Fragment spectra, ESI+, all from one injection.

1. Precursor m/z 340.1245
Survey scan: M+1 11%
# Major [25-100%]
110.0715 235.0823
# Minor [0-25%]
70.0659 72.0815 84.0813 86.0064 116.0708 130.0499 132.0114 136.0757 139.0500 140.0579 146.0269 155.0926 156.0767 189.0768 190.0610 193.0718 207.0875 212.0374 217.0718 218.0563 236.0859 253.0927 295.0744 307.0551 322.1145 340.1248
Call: Formula candidates: C13H18N5O6+ (score 0.71, explains 79%). The first would be C13H17N5O6 as [M+H]+. If C13H18N5O6+: assigned ions: 322.1145 C13H16N5O5+, 253.0927 C10H13N4O4+, 235.0823 C10H11N4O3+, 218.0563 C10H8N3O3+, 190.0610 C9H8N3O2+, 156.0767 C6H10N3O2+, 116.0708 C5H10NO2+, 110.0715 C5H8N3+, 84.0813 C5H10N+, 70.0659 C4H8N+. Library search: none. Eluted at 8.4 min. CE 30.

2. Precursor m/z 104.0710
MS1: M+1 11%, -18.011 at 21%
# Major [25-100%]
56.0504 [C3H6N+ loss of CH4O2] 57.0344 [C3H5O+ loss of CH5NO] 58.0660 [C3H8N+ loss of CH2O2] 58.9959 86.0606 [C4H8NO+ loss of H2O] 102.1281 104.0709 [C4H10NO2+ (precursor)]
# Minor [0-25%]
58.0378 59.0694 60.0454 61.0115 62.9907 67.0550 73.0478 74.0245 [C2H4NO2+ loss of C2H6] 74.0609 74.0971 75.0449 77.0062 84.0450 84.0814 85.0654 86.9905 87.0446 87.0639 102.0178 102.0456 102.0553
Call: Ion formula probably C4H10NO2+. Eluted at 8.6 min. CE 30.

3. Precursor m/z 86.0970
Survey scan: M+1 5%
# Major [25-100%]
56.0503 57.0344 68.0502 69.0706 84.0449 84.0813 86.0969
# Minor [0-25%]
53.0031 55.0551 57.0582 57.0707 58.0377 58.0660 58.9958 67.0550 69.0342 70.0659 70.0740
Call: Ion formula probably C5H12N+. May be an in-source fragment. Eluted at 8.7 min. CE 30.

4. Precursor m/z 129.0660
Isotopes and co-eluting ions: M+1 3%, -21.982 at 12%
# Major [25-100%]
82.0657 83.0610 [C4H7N2+ loss of CH2O2] 84.0450 [C4H6NO+ loss of CH3NO] 84.0813 112.0759 129.0659 [C5H9N2O2+ (precursor)]
# Minor [0-25%]
55.0551 [C4H7+ loss of CH2N2O2] 56.0504 70.0659 74.0243 [C2H4NO2+ loss of C3H5N] 84.0724 85.0483 85.0653 87.0446 100.0761 101.0601 102.0917 118.0533
Call: Likely Glutamine, NC(=O)CCC(N)C(=O)O (C5H10N2O3, [M+H-H2O]+). Eluted at 8.5 min. CE 30.
Possible structures for C5H10N2O3 [M+H-H2O]+ (probability): 83% Glutamine, NC(=O)CCC(N)C(=O)O | 17% none of these

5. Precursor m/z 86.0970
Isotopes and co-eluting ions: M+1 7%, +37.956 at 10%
# Major [25-100%]
57.0344 69.0706 [C5H9+ loss of NH3] 84.0814 86.0970 [C5H12N+ (precursor)]
# Minor [0-25%]
53.0031 56.0504 [C3H6N+ loss of C2H6] 57.0582 57.0708 [C4H9+ loss of CH3N] 58.0377 58.0660 [C3H8N+ loss of C2H4] 58.9959 67.0550 68.0503 69.0343 70.0659 70.0740 84.0450
Call: C5H12N+; most likely C5H11N as [M+H]+. No structure assigned. Eluted at 8.4 min. CE 30.
Possible structures for C5H11N [M+H]+ (probability): 19% Piperidine, C1CCNCC1 | 6% Cyclopentylamine, NC1CCCC1 | 75% none of these

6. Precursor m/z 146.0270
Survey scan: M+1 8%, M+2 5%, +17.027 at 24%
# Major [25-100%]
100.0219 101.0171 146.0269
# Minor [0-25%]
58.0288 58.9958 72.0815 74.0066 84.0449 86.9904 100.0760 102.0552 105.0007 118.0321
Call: C5H8NO2S+; most likely C5H7NO2S as [M+H]+. No structure assigned. Eluted at 8.6 min. CE 30.

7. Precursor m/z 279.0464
# Major [25-100%]
70.0659 [C4H8N+] 112.0759 [C6H10NO+] 114.0826 115.0860 146.0269 [C5H8NO2S+]
# Minor [0-25%]
72.0726 73.0759 74.0066 [C2H4NS+] 100.0761 [C5H10NO+] 113.0793 114.0552 [C5H8NO2+] 116.0893 117.0928 118.0864 [C5H12NO2+] 132.0114 [C4H6NO2S+] 133.0148 148.0230 148.0336 [C9H8S+•] 148.0426 [C5H10NO2S+] 158.0270 [C6H8NO2S+] 174.0218 [C6H8NO3S+] 177.0318 177.1142 189.9989 [C6H8NO2S2+ loss of C3H7NO2] 199.0986 200.1020 262.1286 277.0850
Call: Ion formula probably C9H15N2O4S2+. This scan alone may not settle the call. The spectrum may be mixed. Eluted at 8.5 min. CE 30.

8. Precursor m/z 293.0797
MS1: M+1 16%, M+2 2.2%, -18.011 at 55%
# Major [25-100%]
146.0269 [C5H8NO2S+] 160.0425 [C6H10NO2S+] 247.1073
# Minor [0-25%]
60.0453 70.0659 [C4H8N+] 100.0219 [C4H6NS+] 102.0553 105.0008 [C3H5O2S+] 114.0374 [C5H8NS+] 122.0271 [C3H8NO2S+] 126.0550 130.0499 [C5H8NO3+] 130.0651 [C9H8N+] 130.0862 144.0655 147.0303 153.0545 158.0599 [C10H8NO+] 161.0461 172.0602 [C7H10NO4+] 201.1020 232.0811 234.0968 248.1111 252.1073 276.1074 291.1378 293.0792 [C10H17N2O6S+ (precursor)]
Call: C10H17N2O6S+; most likely C10H16N2O6S as [M+H]+. No structure assigned. This scan alone may not settle the call. Eluted at 8.5 min. CE 30.

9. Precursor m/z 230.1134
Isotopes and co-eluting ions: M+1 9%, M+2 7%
# Major [25-100%]
70.0659 [C4H8N+]
# Minor [0-25%]
71.0692 72.0815 99.0920 [C5H11N2+] 115.0868 116.0708 127.0502 133.0607 155.0450 [C6H7N2O3+ loss of C3H9NO] 161.0378 183.1127 184.0426 185.0919 [C8H13N2O3+ loss of CH3NO] 213.0867 [C9H13N2O4+ loss of NH3] 230.1132 [C9H16N3O4+ (precursor)]
Call: [M+H]+ of C9H15N3O4; a weak lead is prolylasparagine, NC(=O)CC(NC(=O)C1CCCN1)C(=O)O or something close to it. Class: Peptidomimetics. Eluted at 8.4 min. CE 30.
Possible structures for C9H15N3O4 [M+H]+ (probability): 65% prolylasparagine, NC(=O)CC(NC(=O)C1CCCN1)C(=O)O | 35% none of these

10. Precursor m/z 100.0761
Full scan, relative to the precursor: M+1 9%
# Major [25-100%]
100.0760 [C5H10NO+ (precursor)]
# Minor [0-25%]
54.0347 [C3H4N+ loss of C2H6O] 55.0187 [C3H3O+ loss of C2H7N] 55.0551 [C4H7+ loss of CH3NO] 56.0504 [C3H6N+ loss of C2H4O] 57.0344 [C3H5O+ loss of C2H5N] 57.0538 57.0707 [C4H9+ loss of HNCO] 58.0660 [C3H8N+ loss of C2H2O] 58.9959 59.0500 [C3H7O+ loss of C2H3N] 59.0612 67.0424 69.0343 [C4H5O+ loss of CH5N] 70.0659 [C4H8N+ loss of CH2O] 70.9957 72.0452 [C3H6NO+ loss of C2H4] 72.0815 [C4H10N+ loss of CO] 73.0114 74.0066 82.0294 82.0657 [C5H8N+ loss of H2O] 83.0497 [C5H7O+ loss of NH3] 83.0861 84.0813 98.0063 98.0604 98.0968
Call: C5H10NO+; most likely C5H9NO as [M+H]+. No structure assigned. Eluted at 8.4 min. CE 30.
Possible structures for C5H11NO2 [M+H-H2O]+ (probability): 11% 5-aminopentanoate, NCCCCC(=O)O | 89% none of these

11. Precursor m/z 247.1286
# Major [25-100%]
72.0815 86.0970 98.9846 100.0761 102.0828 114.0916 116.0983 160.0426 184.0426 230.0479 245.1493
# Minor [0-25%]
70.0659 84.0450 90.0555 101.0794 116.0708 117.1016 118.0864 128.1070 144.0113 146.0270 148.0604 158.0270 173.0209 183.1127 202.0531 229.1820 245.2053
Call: Ion formula probably C10H19N2O5+. This scan alone may not settle the call. The spectrum may be mixed. Eluted at 8.5 min. CE 30.

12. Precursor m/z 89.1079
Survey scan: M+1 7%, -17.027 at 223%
# Major [25-100%]
72.0815 [C4H10N+ loss of NH3]
# Minor [0-25%]
58.0660 [C3H8N+ loss of CH5N] 70.0659 73.0848
Call: C4H13N2+; most likely C4H12N2 as [M+H]+. No structure assigned. Eluted at 8.5 min. CE 30.
Possible structures for C4H12N2 [M+H]+ (probability): 44% Putrescine, NCCCCN | 56% none of these

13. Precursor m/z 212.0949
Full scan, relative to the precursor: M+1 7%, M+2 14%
# Major [25-100%]
212.0949 [C7H18NO4S+ (precursor)]
# Minor [0-25%]
58.0656 [C3H8N+] 72.0815 [C4H10N+] 90.0918 [C4H12NO+] 105.9783 123.0111 [C3H7O3S+ loss of C4H11NO] 141.0004 158.0271 166.0610 168.0689 [C5H14NO3S+ loss of C2H4O]
Call: Ion formula probably C7H18NO4S+. Eluted at 8.6 min. CE 30.
Possible structures for C7H17NO4S [M+H]+ (probability): 27% C[N+](C)(CCO)CCCS(=O)(=O)[O-] | 3% CCN(CCO)CCCS(=O)(=O)O (in silico) | 70% none of these

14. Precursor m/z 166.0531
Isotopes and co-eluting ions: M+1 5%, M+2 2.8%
# Major [25-100%]
72.0815 [C4H10N+ loss of CH2O3S] 74.0244 [C2H4NO2+ loss of C3H8OS] 120.0809
# Minor [0-25%]
56.0504 [C3H6N+] 75.0270 95.0608 96.0812 102.0553 [C4H8NO2+ loss of CH4OS] 118.9622 121.0284 121.0842 123.0441 124.0871 148.0227 149.0267 [C5H9O3S+ loss of NH3] 150.0914 150.1277 166.0533 [C5H12NO3S+ (precursor)]
Call: [M+H]+ of C5H11NO3S; best candidate, uncertain: Methionine sulfoxide, C[S+]([O-])CCC(N)C(=O)O. Eluted at 8.7 min. CE 30.
Possible structures for C5H11NO3S [M+H]+ (probability): 59% Methionine sulfoxide, C[S+]([O-])CCC(N)C(=O)O | 41% none of these

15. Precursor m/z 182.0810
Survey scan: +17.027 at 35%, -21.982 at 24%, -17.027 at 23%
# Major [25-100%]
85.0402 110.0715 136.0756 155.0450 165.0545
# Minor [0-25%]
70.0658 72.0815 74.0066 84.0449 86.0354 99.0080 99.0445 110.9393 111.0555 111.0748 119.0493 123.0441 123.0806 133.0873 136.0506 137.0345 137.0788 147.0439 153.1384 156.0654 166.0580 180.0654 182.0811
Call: C9H12NO3+; most likely C9H11NO3 as [M+H]+. No structure assigned. Eluted at 8.6 min. CE 30.

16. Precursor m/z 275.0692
# Major [25-100%]
84.0449 [C4H6NO+] 130.0499 [C5H8NO3+] 132.0114 [C4H6NO2S+] 146.0269 [C5H8NO2S+] 229.0638 [C9H13N2O3S+ loss of CH2O2] 238.0706 275.0689 [C10H15N2O5S+ (precursor)]
# Minor [0-25%]
70.0658 [C4H8N+] 72.0815 [C4H10N+] 84.0813 [C5H10N+] 97.0288 [C5H5O2+] 100.0219 [C4H6NS+] 109.0287 [C6H5O2+] 112.0217 [C5H6NS+] 112.0759 [C6H10NO+] 114.0915 [C6H12NO+] 116.0708 [C5H10NO2+] 118.0864 [C5H12NO2+] 142.0498 [C6H8NO3+] 144.1018 [C7H14NO2+] 185.0555 [C7H9N2O4+ loss of C3H6OS] 192.0652 [C10H10NO3+ loss of H5NO2S] 198.0218 [C8H8NO3S+ loss of C2H7NO2] 198.0954 199.0711 [C8H11N2O4+ loss of C2H4OS] 230.0682 241.0814 [C10H13N2O5+ loss of H2S] 257.1239
Call: Ion formula probably C10H15N2O5S+. This scan alone may not settle the call. The spectrum may be mixed. Eluted at 8.4 min. CE 30.

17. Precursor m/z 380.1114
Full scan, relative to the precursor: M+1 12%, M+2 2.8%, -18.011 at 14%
# Major [25-100%]
146.0269 [C5H8NO2S+]
# Minor [0-25%]
60.0452 100.0218 [C4H6NS+] 102.0552 120.0656 [C4H10NO3+] 144.0654 147.0304 171.0762 [C7H11N2O3+] 189.0866 207.0973 213.0867 215.0482 216.0322 [C8H10NO4S+] 223.0710 233.0587 [C8H13N2O4S+] 241.0816 259.0919 [C10H15N2O6+] 261.0534 [C9H13N2O5S+] 344.0904 [C13H18N3O6S+ loss of 2 H2O]
Call: C13H22N3O8S+; most likely C13H21N3O8S as [M+H]+. No structure assigned. Eluted at 8.7 min. CE 30.

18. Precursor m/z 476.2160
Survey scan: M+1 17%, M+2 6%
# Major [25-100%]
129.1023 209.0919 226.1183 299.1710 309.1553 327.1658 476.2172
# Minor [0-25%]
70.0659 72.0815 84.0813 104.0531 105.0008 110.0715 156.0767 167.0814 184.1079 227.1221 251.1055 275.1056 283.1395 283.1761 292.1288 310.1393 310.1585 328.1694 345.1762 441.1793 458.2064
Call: Precursor loses H2O to 458.2064, H2O + NH3 to 441.1793. Low-mass fragments fit 156.0767 C6H10N3O2+, 84.0813 C5H10N+, 72.0815 C4H10N+, 70.0659 C4H8N+. Possible markers: 84.0813 (lysine or pipecolate immonium), 70.0659 (proline immonium). Formula: undetermined. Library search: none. Eluted at 8.6 min. CE 30.

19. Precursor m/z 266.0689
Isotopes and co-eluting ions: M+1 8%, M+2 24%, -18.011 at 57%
# Major [25-100%]
103.0393 [C4H7O3+] 122.0272 [C3H8NO2S+] 146.0270 [C5H8NO2S+] 147.0305 148.0228 [C8H6NS+] 164.0375 [C5H10NO3S+] 167.0815 188.0375 [C7H10NO3S+ loss of C2H6O3]
# Minor [0-25%]
70.0659 [C4H8N+] 85.0290 [C4H5O2+] 86.0606 [C4H8NO+] 100.0219 [C4H6NS+] 102.0177 105.0009 [C3H5O2S+] 118.0323 [C4H8NOS+] 130.0500 [C5H8NO3+] 132.0114 [C4H6NO2S+] 139.0865 142.0321 [C6H8NOS+] 149.0261 158.0271 [C6H8NO2S+] 162.0219 [C5H8NO3S+] 204.0865 [C8H14NO5+ loss of CH2OS] 206.0479 [C7H12NO4S+ loss of C2H4O2] 221.0921 222.0582 224.0585 [C7H14NO5S+ loss of C2H2O] 248.0584 [C9H14NO5S+ loss of H2O]
Call: Ion formula probably C9H16NO6S+. Eluted at 8.4 min. CE 30.

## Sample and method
Source: Mus musculus gut microbiota
Acquired on: Thermo Q Exactive Orbitrap
Time: 24 h
Material: culture medium of fecal microbiota
Method: HILIC positive mode
Dose: 4 g/L
Treatment: 13C-cellulose
Run details: matrix: Media
Study: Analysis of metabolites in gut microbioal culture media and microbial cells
